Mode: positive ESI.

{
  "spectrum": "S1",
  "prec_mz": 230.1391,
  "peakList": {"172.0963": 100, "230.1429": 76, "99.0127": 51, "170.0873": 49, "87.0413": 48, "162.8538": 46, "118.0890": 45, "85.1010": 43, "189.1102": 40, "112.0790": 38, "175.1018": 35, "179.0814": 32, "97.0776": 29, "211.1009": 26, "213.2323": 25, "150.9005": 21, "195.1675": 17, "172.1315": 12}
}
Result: By mass alone: 97.0776 C5H9N2+, 85.1010 C6H13+. Observed at 8.0 min.

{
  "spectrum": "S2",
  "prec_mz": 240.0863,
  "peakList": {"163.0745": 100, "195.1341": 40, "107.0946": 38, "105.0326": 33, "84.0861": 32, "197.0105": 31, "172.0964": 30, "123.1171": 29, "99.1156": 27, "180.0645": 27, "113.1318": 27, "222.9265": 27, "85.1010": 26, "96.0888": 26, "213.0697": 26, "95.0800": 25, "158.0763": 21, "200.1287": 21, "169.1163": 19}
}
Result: Losses from the precursor: C2H4O2 to 180.0645. By mass alone: 85.1010 C6H13+. Observed at 7.4 min.

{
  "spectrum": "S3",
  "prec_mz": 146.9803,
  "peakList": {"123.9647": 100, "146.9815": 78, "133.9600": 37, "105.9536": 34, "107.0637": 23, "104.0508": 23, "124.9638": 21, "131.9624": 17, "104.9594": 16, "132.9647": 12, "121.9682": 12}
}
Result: Likely inorganic or metal-containing ion. (p = 0.80). Observed at 8.8 min.

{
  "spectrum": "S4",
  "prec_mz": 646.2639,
  "peakList": {"337.1038": 100, "149.0597": [94, "C9H9O2+"], "315.1209": [52, "C18H19O5+"], "335.2198": [28, "C20H31O4+"], "334.1018": 23, "332.1458": [16, "C25H18N+"], "587.2582": 13, "316.1214": 11, "105.0342": [11, "C7H5O+"], "150.0615": 10, "317.1255": 9, "643.2711": 9, "331.1931": 8, "335.6868": 8, "149.0917": 8, "334.6757": 7, "333.1547": [7, "C15H25O8+"], "338.1129": 7, "336.2081": 7, "101.8700": 6, "135.0799": [6, "C9H11O+"], "224.0709": [6, "C14H10NO2+"], "590.4131": 6, "164.0740": 6, "151.0673": 6, "254.1478": 6, "369.1935": 6, "185.0746": 6, "487.7859": 6, "192.8828": 6, "312.1073": [6, "C14H18NO7+"], "490.2128": 6, "163.0417": 6, "257.1901": [6, "C18H25O+"], "262.1650": [6, "C12H24NO5+"], "270.0793": 6}
}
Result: Tentative composition C36H40NO10+. This ion alone may not settle the call. (p = 0.50). Observed at 5.6 min.

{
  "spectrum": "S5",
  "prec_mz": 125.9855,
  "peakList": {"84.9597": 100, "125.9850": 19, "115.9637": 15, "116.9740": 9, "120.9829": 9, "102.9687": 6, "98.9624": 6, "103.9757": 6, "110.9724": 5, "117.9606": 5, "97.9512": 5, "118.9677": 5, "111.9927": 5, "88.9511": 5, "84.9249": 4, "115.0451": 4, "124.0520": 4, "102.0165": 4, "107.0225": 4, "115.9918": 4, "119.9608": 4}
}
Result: Likely inorganic or metal-containing ion. (p = 0.80). Observed at 10.0 min.

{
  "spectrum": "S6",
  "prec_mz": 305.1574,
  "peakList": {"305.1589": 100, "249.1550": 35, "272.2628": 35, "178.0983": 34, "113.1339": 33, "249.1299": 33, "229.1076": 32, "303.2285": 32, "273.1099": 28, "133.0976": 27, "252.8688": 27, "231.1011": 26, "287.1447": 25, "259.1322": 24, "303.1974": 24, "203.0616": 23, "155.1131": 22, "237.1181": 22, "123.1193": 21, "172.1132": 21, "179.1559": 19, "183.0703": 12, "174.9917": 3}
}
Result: Losses from the precursor: H2O to 287.1447. By mass alone: 113.1339 C8H17+. Observed at 7.2 min.

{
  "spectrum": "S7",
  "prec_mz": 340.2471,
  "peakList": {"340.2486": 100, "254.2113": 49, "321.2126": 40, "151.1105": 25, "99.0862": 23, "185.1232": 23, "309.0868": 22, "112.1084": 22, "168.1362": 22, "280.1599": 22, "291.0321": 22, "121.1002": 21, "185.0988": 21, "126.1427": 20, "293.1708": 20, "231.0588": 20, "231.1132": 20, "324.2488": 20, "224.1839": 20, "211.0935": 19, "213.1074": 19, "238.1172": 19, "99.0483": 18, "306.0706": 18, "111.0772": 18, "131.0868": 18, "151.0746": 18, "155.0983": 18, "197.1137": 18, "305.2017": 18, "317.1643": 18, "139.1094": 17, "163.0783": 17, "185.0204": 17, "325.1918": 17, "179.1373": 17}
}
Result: Tentative composition C19H34NO4+. This scan alone may not settle the call. Some main peaks are unassigned, so the spectrum may be mixed. Observed at 5.1 min.

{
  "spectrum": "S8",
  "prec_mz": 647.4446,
  "peakList": {"335.2205": 100, "336.2241": 28, "337.1923": 11, "337.1071": 9, "437.1869": 9, "337.2394": [8, "C20H33O4+"], "420.2099": 7, "247.0884": 6, "260.7866": 6, "551.3661": 6, "174.0044": 6, "164.9871": 6, "173.0979": [6, "C12H13O+"], "217.0937": 5, "285.1036": 5, "457.1929": 5, "641.0095": 5, "227.1320": 5, "331.1493": 5, "532.1484": 5, "645.3250": 5, "645.3570": 5, "645.3946": 5, "262.0918": 5, "231.0893": 5, "284.1577": 5, "326.1645": 5, "338.1725": 5, "356.1848": 5, "416.3835": 5, "507.3252": [5, "C27H48NaO7+"], "519.2843": 5, "251.1458": 5, "261.1110": 5, "278.1671": 5, "533.3186": 5}
}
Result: Tentative composition C36H64NaO8+. This scan alone may not settle the call. (p = 0.71). Observed at 5.4 min.

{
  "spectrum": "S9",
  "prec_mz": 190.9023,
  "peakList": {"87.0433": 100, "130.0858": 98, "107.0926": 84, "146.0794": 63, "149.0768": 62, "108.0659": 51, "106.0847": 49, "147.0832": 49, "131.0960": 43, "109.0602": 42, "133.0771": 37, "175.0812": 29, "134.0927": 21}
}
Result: No annotation. Observed at 8.9 min.

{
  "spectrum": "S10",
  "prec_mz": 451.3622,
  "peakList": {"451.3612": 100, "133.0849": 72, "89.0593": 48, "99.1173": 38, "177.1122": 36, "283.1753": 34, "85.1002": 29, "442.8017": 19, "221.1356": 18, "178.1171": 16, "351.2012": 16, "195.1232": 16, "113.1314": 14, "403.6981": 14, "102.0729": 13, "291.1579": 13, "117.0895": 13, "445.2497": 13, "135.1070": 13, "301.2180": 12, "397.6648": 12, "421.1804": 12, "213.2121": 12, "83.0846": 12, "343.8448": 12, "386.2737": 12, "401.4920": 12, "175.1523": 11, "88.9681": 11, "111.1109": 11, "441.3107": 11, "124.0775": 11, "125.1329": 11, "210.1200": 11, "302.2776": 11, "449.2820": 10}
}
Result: Likely formula C24H50O7 ([M+H]+, ion C24H51O7+). Observed at 6.5 min.

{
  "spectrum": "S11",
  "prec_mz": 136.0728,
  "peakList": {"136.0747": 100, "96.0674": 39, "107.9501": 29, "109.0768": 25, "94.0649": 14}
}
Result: Tentative composition C6H11NNaO+. This scan alone may not settle the call. Observed at 8.5 min.

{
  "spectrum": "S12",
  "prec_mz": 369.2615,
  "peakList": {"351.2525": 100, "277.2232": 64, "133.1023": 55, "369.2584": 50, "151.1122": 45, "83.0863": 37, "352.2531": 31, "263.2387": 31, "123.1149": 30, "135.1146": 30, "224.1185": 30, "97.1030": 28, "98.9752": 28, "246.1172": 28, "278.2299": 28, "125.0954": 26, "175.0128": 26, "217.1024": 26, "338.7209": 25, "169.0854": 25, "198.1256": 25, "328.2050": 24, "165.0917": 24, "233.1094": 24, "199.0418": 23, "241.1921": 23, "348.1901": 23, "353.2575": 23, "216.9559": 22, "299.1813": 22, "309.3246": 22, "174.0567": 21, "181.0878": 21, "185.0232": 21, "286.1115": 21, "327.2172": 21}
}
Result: Tentative composition C21H37O5+. This scan alone may not settle the call. Some main peaks are unassigned, so the spectrum may be mixed. Observed at 5.9 min.

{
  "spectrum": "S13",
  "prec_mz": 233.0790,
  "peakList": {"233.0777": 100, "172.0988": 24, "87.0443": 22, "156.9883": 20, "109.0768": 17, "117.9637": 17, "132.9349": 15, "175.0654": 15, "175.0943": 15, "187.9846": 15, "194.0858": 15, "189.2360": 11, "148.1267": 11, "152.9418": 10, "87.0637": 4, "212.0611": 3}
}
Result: By mass alone: 109.0768 C6H9N2+, 87.0443 C4H7O2+. Observed at 10.0 min.

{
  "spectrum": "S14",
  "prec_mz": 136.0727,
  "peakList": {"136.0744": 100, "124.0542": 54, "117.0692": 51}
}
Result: Tentative composition C6H11NNaO+. This scan alone may not settle the call. Observed at 5.1 min.

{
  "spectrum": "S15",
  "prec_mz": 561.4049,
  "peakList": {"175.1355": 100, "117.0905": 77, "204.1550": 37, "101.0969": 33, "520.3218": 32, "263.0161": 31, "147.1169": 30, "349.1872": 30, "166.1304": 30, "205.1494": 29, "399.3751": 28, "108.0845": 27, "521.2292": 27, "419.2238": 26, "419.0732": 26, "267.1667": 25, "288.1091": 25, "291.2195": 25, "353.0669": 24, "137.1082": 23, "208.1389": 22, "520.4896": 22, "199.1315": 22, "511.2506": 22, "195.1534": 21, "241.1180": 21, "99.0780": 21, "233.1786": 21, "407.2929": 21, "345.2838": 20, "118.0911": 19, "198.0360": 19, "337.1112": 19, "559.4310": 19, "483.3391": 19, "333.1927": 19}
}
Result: By mass alone: 147.1169 C11H15+, 137.1082 C8H13N2+. Observed at 7.5 min.

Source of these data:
Organism: Homo sapiens
Acquired on: maXis (Bruker Daltonics maXis series)
Preparation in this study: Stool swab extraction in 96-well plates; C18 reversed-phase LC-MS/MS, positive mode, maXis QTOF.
Material: human stool
Title: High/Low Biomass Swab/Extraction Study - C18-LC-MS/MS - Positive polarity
